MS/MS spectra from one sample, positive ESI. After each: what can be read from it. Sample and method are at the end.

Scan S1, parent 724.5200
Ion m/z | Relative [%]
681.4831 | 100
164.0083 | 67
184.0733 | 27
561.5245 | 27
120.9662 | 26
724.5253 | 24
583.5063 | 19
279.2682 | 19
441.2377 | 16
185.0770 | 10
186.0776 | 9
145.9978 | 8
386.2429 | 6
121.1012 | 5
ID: Best ion formula, uncertain: C39H76NNaO7P+. Class: Glycerophospholipids. This scan alone may not settle the call. Retention time: 3503 s.
Peaks: 121.1012 = C9H13+; 145.9978 = C2H6NNaO3P+; 164.0083 = C2H8NNaO4P+; 279.2682 = C19H35O+; 441.2377 = C21H39NaO6P+; 583.5063 = C37H68NaO3+; 681.4831 = C37H71NaO7P+; 724.5253 = C39H76NNaO7P+ precursor

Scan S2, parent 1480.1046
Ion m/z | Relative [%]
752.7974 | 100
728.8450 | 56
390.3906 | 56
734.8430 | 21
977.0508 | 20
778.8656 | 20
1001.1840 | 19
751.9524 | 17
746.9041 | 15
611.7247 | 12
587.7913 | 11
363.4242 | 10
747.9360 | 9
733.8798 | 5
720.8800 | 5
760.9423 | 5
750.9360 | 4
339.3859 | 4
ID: Best ion formula, uncertain: C84H157N2O14P2+. This ion alone may not settle the call. Much of the strong signal is not assigned to this ion. Retention time: 3515 s.

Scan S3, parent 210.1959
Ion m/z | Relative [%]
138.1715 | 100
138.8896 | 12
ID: The ion is C12H24N3+. This scan alone may not settle the call. Much of the strong signal is not assigned to this ion. Retention time: 3534 s.

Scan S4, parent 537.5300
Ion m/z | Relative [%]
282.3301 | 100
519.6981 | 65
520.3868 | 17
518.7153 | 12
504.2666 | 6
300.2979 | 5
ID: [M+H]+ of C34H68N2O2; a weak lead is N-[2-(hexadecanoylamino)ethyl]hexadecanamide, CCCCCCCCCCCCCCCC(=O)NCCNC(=O)CCCCCCCCCCCCCCC or something close to it. Class: Fatty Acyls. This scan alone may not settle the call. Retention time: 3482 s.
Structure candidates for C34H68N2O2 [M+H]+, most likely first: 63% N-[2-(hexadecanoylamino)ethyl]hexadecanamide, CCCCCCCCCCCCCCCC(=O)NCCNC(=O)CCCCCCCCCCCCCCC; 37% something else

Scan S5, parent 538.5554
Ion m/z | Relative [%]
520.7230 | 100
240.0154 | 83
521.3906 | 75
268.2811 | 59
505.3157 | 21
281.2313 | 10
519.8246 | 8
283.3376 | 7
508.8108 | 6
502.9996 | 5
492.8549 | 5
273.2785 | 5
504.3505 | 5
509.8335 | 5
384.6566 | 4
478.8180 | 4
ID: The ion is C35H72NO2+. This scan alone may not settle the call. Much of the strong signal is not assigned to this ion. Retention time: 3600 s.

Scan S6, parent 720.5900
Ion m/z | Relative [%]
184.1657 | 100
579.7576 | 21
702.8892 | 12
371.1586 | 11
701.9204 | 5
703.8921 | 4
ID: Best ion formula, uncertain: C40H83NO7P+. Much of the strong signal is not assigned to this ion. Retention time: 3627 s.

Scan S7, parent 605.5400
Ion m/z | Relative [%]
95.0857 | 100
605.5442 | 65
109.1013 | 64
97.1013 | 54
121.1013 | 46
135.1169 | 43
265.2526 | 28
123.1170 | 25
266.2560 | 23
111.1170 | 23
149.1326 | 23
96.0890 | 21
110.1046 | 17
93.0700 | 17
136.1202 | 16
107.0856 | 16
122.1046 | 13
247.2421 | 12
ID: Low-mass fragments fit 149.1326 C11H17+, 135.1169 C10H15+, 123.1170 C9H15+, 121.1013 C9H13+, 111.1170 C8H15+, 109.1013 C8H13+, 107.0856 C8H11+, 97.1013 C7H13+, 95.0857 C7H11+, 93.0700 C7H9+. Formula candidates: C39H74O2P+ (69% of fragment height); C41H69N2O+ (69% of fragment height). Top candidate: [M+H]+ of C39H73O2P. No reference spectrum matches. Retention time: 3424 s.

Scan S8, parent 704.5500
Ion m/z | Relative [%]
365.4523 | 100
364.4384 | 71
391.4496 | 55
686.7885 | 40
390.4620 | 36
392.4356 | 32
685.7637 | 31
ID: Best ion formula, uncertain: C39H77NO7P+. What was isolated is the M+2 isotope of that ion. Retention time: 3494 s.

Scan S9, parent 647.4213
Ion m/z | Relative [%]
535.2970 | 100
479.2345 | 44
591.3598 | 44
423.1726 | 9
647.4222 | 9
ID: Mass differences fit C4H8 to 591.3598. Formula candidates: C30H63O14+ (95% of fragment height). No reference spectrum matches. Retention time: 3499 s.

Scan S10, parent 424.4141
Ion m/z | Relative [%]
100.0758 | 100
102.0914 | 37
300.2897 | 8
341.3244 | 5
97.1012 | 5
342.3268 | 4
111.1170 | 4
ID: Ion C27H54NO2+, likely [M+H]+ of C27H53NO2; structure open. Retention time: 3625 s.
Peaks: 97.1012 = C7H13+; 100.0758 = C5H10NO+; 102.0914 = C5H12NO+; 111.1170 = C8H15+; 300.2897 = C18H38NO2+

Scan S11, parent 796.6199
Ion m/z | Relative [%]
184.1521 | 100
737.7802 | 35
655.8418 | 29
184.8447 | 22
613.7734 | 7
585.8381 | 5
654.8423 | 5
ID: Best ion formula, uncertain: C46H87NO7P+. Much of the strong signal is not assigned to this ion. Retention time: 3450 s.

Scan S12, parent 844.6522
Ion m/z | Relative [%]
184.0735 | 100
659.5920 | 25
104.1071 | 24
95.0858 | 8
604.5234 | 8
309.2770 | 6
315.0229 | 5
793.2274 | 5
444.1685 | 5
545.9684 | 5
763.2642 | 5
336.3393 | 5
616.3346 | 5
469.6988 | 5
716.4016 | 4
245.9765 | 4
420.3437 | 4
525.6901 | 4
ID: Low-mass fragments fit 104.1071 C5H14NO+, 95.0858 C7H11+. Formula: undetermined. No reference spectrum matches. Retention time: 3441 s.

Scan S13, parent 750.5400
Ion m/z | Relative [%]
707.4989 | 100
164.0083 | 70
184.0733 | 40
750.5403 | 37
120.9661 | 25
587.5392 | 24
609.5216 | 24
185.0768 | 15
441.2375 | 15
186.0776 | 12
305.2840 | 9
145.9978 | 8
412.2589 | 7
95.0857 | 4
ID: Best ion formula, uncertain: C41H78NNaO7P+. Class: Glycerophospholipids. This scan alone may not settle the call. Retention time: 3527 s.
Peaks: 95.0857 = C7H11+; 145.9978 = C2H6NNaO3P+; 164.0083 = C2H8NNaO4P+; 305.2840 = C21H37O+; 609.5216 = C39H70NaO3+; 707.4989 = C39H73NaO7P+; 750.5403 = C41H78NNaO7P+ precursor

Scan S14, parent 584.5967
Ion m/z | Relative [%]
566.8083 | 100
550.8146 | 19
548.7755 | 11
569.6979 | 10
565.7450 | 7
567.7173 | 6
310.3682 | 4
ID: Best ion formula, uncertain: C37H78NO3+. This scan alone may not settle the call. Retention time: 3646 s.

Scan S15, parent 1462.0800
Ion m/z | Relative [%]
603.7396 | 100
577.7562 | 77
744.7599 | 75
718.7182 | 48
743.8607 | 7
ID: Best ion formula, uncertain: C78H156N2NaO16P2+. This ion alone may not settle the call. Much of the strong signal is not assigned to this ion. Retention time: 3421 s.

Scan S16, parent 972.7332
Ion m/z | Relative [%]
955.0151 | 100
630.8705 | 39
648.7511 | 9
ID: The ion is C54H102NO13+. This scan alone may not settle the call. Much of the strong signal is not assigned to this ion. Retention time: 3637 s.

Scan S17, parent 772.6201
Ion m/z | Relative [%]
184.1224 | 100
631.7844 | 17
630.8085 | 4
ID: Best ion formula, uncertain: C44H87NO7P+. Much of the strong signal is not assigned to this ion. Retention time: 3521 s.

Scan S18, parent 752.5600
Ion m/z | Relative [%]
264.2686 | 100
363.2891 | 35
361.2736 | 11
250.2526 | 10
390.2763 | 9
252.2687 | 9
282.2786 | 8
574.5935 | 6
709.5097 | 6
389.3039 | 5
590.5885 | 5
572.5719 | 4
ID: Best ion formula, uncertain: C43H79NO7P+. Retention time: 3648 s.
Peaks: 250.2526 = C17H32N+; 252.2687 = C17H34N+; 264.2686 = C18H34N+; 282.2786 = C18H36NO+; 361.2736 = C23H37O3+; 363.2891 = C23H39O3+; 389.3039 = C25H41O3+; 390.2763 = C20H41NO4P+; 574.5935 = C39H76NO+; 590.5885 = C39H76NO2+

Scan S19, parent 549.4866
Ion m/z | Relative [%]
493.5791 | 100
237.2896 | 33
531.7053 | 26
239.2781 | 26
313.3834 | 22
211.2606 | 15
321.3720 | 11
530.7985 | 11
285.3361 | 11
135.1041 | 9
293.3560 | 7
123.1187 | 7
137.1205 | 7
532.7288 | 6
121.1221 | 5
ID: The ion is C35H65O4+. This scan alone may not settle the call. Retention time: 3557 s.

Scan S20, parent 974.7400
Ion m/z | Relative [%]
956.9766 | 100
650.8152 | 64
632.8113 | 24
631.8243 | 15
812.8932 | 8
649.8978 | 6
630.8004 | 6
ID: Best ion formula, uncertain: C54H102NO13+. What was isolated is the M+2 isotope of that ion. Retention time: 3645 s.

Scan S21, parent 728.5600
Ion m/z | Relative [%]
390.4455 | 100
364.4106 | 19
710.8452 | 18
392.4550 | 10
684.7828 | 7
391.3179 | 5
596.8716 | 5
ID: The ion is C41H79NO7P+. This scan alone may not settle the call. Much of the strong signal is not assigned to this ion. Retention time: 3661 s.

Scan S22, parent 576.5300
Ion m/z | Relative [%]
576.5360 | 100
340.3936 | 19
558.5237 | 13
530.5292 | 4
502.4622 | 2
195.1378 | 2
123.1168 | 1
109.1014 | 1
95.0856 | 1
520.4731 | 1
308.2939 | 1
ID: Ion C37H70NO3+, likely [M+H]+ of C37H69NO3; structure open. Retention time: 3670 s.
Peaks: 95.0856 = C7H11+; 109.1014 = C8H13+; 123.1168 = C9H15+; 195.1378 = C12H19O2+; 308.2939 = C20H38NO+; 340.3936 = C23H50N+; 502.4622 = C33H60NO2+; 520.4731 = C33H62NO3+; 530.5292 = C36H68NO+; 558.5237 = C37H68NO2+; 576.5360 = C37H70NO3+ precursor

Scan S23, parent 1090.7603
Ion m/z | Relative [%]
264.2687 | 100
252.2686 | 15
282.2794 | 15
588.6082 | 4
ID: [M+H-H2O]+ of C58H109NO18; a weak lead is CCCCCCCCCCCCCC=CC(O)C(COC1OC(COC2OC(CO)C(OC3OC(CO)C(O)C(O)C3O)C(O)C2O)C(O)C(O)C1O)NC(=O)CCCCCCCCCCCCCCCCCCCCC or something close to it. Class: Sphingolipids. Retention time: 3597 s.
Peaks: 252.2686 = C17H34N+; 264.2687 = C18H34N+; 282.2794 = C18H36NO+
Structure candidates for C58H109NO18 [M+H-H2O]+, most likely first: 5% CCCCCCCCCCCCCC=CC(O)C(COC1OC(CO)C(OC2OC(CO)C(OC3OC(CO)C(O)C(O)C3O)C(O)C2O)C(O)C1O)NC(=O)CCCCCCCCCCCCCCCCCCCCC; 5% CCCCCCCCCCCCCC=CC(O)C(COC1OC(COC2OC(CO)C(OC3OC(CO)C(O)C(O)C3O)C(O)C2O)C(O)C(O)C1O)NC(=O)CCCCCCCCCCCCCCCCCCCCC; 90% something else

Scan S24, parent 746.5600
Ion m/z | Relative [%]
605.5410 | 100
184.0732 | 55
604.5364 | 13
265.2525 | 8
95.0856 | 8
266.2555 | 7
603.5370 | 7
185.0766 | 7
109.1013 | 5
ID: Mass differences fit C2H8NO4P to 605.5410. Low-mass fragments fit 109.1013 C8H13+, 95.0856 C7H11+. Formula: undetermined. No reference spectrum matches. Retention time: 3426 s.

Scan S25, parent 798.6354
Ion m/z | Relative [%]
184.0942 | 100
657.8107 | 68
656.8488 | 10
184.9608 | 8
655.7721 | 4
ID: Best ion formula, uncertain: C46H89NO7P+. Retention time: 3543 s.

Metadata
Species: Homo sapiens
Mass spectrometer: LTQ Orbitrap Velos
Time: 48 h
Treatment: icMERS-CoV infection
Material: primary human airway epithelial cells
Method: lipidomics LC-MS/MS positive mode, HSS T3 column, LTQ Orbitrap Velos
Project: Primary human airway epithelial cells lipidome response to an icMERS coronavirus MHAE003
